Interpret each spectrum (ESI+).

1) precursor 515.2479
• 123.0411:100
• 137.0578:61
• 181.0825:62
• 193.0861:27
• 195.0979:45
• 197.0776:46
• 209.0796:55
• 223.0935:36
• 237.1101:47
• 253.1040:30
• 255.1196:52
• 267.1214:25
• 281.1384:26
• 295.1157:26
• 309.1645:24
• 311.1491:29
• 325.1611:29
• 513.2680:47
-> Best ion formula, uncertain: C23H40NaO11+. This scan alone may not settle the call. Eluted at 8.1 min.

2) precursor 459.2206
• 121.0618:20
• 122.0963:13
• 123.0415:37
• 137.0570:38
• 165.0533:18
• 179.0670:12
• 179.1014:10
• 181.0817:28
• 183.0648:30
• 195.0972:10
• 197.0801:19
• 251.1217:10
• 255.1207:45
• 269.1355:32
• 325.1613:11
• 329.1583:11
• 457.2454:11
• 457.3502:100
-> Reads as magnesium adduct ion (MgC16H38N3O8Cl+). Eluted at 8.1 min.

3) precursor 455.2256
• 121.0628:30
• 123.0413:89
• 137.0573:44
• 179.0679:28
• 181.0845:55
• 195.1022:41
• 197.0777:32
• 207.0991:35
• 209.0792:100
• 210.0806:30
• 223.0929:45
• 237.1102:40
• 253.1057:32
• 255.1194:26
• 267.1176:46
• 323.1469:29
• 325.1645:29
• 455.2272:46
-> Ion C21H36NaO9+, likely [M+Na]+ of C21H36O9; structure open. This scan alone may not settle the call. Eluted at 8.1 min.

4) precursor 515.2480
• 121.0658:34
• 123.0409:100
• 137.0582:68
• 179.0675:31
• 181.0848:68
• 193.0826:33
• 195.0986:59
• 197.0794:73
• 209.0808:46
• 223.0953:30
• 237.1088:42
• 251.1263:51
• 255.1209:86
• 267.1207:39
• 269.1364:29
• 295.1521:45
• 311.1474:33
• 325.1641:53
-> Best ion formula, uncertain: C23H40NaO11+. This scan alone may not settle the call. Eluted at 8.1 min.

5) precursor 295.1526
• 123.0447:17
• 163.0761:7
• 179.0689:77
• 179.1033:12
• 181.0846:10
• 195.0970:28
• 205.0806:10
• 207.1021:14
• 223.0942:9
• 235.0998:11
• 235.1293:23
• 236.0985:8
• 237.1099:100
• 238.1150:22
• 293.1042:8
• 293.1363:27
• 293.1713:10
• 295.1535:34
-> Best ion formula, uncertain: C14H24NaO5+. This scan alone may not settle the call. Eluted at 8.1 min.

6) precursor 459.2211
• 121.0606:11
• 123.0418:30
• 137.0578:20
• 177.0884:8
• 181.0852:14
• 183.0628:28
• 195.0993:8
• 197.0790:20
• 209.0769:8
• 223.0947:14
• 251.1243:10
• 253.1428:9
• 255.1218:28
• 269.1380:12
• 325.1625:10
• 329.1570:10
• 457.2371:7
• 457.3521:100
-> Reads as magnesium adduct ion (MgC16H38N3O8Cl+). Eluted at 8.2 min.

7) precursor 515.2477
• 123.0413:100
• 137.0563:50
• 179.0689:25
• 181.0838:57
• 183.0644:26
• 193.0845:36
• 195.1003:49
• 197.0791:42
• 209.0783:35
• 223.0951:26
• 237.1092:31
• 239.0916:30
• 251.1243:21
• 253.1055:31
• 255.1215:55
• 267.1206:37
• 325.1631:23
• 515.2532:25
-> Best ion formula, uncertain: C23H40NaO11+. This scan alone may not settle the call. Eluted at 8.2 min.

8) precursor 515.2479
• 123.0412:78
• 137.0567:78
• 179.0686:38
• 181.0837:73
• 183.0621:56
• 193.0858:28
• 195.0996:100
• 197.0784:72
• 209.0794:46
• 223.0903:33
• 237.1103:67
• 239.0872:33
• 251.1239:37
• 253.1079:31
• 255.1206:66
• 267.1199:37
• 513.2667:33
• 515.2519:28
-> Best ion formula, uncertain: C23H40NaO11+. This scan alone may not settle the call. Eluted at 8.2 min.

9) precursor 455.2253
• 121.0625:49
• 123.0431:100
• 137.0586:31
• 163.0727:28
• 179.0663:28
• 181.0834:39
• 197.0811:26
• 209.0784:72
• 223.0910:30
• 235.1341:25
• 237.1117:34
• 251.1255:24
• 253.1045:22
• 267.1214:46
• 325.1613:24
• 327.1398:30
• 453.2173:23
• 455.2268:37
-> Ion C21H36NaO9+, likely [M+Na]+ of C21H36O9; structure open. This scan alone may not settle the call. Eluted at 8.2 min.

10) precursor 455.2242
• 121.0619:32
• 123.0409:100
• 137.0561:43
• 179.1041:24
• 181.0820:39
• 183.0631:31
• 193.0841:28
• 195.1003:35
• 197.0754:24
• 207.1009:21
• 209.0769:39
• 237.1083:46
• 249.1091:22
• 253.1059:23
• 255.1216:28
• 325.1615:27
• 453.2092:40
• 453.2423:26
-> Best ion formula, uncertain: C21H36NaO9+. This scan alone may not settle the call. Eluted at 8.2 min.

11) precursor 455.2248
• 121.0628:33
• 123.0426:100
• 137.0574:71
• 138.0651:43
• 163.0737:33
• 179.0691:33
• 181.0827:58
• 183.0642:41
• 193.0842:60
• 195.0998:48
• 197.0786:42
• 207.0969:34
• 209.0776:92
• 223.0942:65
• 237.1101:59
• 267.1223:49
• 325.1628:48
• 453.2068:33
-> Main product ions: 237.1101 C11H18NaO4+, 223.0942 C10H16NaO4+, 193.0842 C9H14NaO3+, 181.0827 C8H14NaO3+. Ion C21H36NaO9+, likely [M+Na]+ of C21H36O9; structure open. Eluted at 8.3 min.

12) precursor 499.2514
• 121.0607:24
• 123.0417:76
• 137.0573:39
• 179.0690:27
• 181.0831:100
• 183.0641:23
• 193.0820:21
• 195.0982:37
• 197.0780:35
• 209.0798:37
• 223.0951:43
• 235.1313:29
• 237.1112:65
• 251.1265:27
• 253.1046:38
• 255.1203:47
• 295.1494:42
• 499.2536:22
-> No annotation. Eluted at 8.3 min.

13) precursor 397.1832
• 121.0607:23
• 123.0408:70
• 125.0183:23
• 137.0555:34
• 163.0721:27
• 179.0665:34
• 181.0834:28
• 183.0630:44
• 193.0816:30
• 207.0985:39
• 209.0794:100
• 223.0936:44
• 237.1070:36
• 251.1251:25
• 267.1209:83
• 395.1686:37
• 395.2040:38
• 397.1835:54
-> Precursor loses C6H10O4 to 251.1251. Ion C18H30NaO8+, likely [M+Na]+ of C18H30O8; structure open. This scan alone may not settle the call. Eluted at 8.4 min.

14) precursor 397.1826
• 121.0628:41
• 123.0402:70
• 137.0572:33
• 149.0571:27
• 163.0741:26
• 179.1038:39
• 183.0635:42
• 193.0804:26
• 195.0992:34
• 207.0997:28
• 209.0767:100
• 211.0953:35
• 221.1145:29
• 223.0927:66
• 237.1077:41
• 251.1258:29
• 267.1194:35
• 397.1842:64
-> Best ion formula, uncertain: C18H30NaO8+. This scan alone may not settle the call. Eluted at 8.4 min.

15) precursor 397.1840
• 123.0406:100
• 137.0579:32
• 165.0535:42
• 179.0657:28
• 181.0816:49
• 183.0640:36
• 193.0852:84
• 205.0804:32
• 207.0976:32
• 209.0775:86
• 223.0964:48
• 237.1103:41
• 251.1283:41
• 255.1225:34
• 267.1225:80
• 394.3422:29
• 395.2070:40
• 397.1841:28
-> Composition C18H30NaO8+; not identified further. This scan alone may not settle the call. Eluted at 8.4 min.

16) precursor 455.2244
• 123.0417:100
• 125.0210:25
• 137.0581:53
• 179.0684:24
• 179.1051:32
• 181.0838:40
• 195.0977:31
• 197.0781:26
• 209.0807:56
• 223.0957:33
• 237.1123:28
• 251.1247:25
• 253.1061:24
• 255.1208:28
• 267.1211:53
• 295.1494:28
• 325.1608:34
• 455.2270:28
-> Fragment formulas: 267.1211 C12H20NaO5+, 223.0957 C12H15O4+, 181.0838 C8H14NaO3+. Ion C21H36NaO9+, likely [M+Na]+ of C21H36O9; structure open. Eluted at 8.4 min.

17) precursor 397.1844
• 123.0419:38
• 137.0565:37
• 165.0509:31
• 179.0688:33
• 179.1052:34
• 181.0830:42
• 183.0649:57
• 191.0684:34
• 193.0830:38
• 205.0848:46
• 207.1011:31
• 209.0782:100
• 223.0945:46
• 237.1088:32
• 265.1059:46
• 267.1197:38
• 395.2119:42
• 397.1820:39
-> Ion C18H30NaO8+, likely [M+Na]+ of C18H30O8; structure open. This scan alone may not settle the call. Eluted at 8.4 min.

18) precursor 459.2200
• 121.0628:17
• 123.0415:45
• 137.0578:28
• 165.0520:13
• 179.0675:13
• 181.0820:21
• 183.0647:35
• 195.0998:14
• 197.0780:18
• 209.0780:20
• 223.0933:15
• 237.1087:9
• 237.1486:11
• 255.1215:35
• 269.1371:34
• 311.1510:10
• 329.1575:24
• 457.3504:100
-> Reads as magnesium adduct ion (MgC16H38N3O8Cl+). Eluted at 8.4 min.

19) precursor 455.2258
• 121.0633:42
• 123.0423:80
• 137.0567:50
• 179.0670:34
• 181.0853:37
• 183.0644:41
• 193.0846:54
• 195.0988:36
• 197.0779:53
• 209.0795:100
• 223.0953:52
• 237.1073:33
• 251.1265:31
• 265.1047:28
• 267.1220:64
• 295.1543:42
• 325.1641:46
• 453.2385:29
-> Ion C21H36NaO9+, likely [M+Na]+ of C21H36O9; structure open. This scan alone may not settle the call. Eluted at 8.5 min.

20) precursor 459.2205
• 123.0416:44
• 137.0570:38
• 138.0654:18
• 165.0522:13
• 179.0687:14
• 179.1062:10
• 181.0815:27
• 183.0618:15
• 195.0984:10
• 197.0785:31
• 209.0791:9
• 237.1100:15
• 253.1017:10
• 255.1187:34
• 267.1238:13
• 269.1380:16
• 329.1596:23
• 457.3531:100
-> Reads as magnesium adduct ion (MgC16H38N3O8Cl+). Eluted at 8.5 min.

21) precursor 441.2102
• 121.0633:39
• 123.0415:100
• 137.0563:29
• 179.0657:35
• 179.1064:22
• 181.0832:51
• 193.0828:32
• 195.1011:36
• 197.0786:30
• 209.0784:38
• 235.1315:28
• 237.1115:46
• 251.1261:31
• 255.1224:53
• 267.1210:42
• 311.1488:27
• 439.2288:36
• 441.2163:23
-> Ion C20H34NaO9+, likely [M+Na]+ of C20H34O9; structure open. This scan alone may not settle the call. Eluted at 8.5 min.

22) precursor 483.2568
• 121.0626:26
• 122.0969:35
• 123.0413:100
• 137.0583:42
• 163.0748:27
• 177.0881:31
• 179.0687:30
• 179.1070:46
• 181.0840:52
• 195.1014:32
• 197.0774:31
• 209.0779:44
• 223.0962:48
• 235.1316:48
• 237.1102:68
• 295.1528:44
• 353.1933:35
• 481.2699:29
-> Best ion formula, uncertain: C23H40NaO9+. This scan alone may not settle the call. Eluted at 8.5 min.

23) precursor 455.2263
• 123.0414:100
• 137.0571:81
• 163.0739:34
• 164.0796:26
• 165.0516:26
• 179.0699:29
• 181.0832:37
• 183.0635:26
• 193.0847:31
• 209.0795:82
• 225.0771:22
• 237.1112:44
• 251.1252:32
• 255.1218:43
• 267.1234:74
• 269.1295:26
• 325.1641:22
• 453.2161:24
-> Fragments: 267.1234 C14H19O5+, 255.1218 C13H19O5+, 237.1112 C13H17O4+. Ion C21H36NaO9+, likely [M+Na]+ of C21H36O9; structure open. Eluted at 8.5 min.

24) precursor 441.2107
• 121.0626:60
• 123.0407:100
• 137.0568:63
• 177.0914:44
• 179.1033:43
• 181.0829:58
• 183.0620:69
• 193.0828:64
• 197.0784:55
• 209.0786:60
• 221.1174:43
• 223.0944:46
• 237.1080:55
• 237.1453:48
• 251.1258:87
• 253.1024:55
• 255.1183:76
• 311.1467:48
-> Ion C20H34NaO9+, likely [M+Na]+ of C20H34O9; structure open. This scan alone may not settle the call. Eluted at 8.5 min.

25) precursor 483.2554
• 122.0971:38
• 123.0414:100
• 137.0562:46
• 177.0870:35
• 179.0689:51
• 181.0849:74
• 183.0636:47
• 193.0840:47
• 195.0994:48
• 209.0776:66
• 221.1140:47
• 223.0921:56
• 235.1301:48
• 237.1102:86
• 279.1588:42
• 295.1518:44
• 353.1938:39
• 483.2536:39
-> Best ion formula, uncertain: C23H40NaO9+. This scan alone may not settle the call. Eluted at 8.5 min.

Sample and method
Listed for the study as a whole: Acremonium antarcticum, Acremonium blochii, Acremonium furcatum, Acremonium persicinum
Acquired on: impact HD
Preparation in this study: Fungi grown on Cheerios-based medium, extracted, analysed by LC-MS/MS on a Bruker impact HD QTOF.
Medium: Cheerios-based medium
Method: LC-MS/MS, Bruker impact HD
Study: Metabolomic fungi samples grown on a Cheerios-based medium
Tags: Metabolomic, fungi, Microbes, Cheerios
